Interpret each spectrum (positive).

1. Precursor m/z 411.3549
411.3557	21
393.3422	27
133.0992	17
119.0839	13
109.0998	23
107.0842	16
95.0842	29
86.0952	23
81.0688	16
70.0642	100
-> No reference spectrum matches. No confident formula. RT = 8.3 min

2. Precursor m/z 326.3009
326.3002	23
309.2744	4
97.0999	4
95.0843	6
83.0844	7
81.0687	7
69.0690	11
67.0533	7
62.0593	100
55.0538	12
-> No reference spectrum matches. No confident formula. Fragments with one fitting formula: 62.0593 C2H8NO+, 55.0538 C4H7+. RT = 8.4 min

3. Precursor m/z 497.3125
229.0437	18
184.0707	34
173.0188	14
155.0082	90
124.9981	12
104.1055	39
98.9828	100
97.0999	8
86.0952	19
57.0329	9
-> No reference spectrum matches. No confident formula. Fragments with one fitting formula: 57.0329 C3H5O+. RT = 8.3 min

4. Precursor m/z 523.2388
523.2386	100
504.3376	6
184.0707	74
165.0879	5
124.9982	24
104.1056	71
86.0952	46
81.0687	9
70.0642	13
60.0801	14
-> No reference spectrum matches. No confident formula. Fragments with one fitting formula: 60.0801 C3H10N+. RT = 8.4 min

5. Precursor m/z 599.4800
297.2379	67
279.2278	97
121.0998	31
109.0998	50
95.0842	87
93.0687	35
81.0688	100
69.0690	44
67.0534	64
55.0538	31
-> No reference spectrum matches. No confident formula. Fragments with one fitting formula: 55.0538 C4H7+. RT = 8.3 min

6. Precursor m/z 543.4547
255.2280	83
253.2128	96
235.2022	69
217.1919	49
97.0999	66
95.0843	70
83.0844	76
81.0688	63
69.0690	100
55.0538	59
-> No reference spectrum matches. No confident formula. Fragments with one fitting formula: 55.0538 C4H7+. RT = 8.3 min

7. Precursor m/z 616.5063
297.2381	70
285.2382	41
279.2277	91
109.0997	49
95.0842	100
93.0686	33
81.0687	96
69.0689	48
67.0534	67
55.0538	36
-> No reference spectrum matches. No confident formula. Fragments with one fitting formula: 55.0538 C4H7+. RT = 8.3 min

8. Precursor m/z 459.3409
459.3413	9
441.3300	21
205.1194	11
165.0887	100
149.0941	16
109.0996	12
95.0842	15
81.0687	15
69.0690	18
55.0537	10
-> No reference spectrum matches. No confident formula. Losses from the precursor: H2O to 441.3300. Fragments with one fitting formula: 55.0537 C4H7+. RT = 8.3 min

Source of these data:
Species: Mus musculus
Acquired on: Q Exactive
This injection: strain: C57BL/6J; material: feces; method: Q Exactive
Dataset: Hyperglycemic Gut Antibiotic Resilience
Tags: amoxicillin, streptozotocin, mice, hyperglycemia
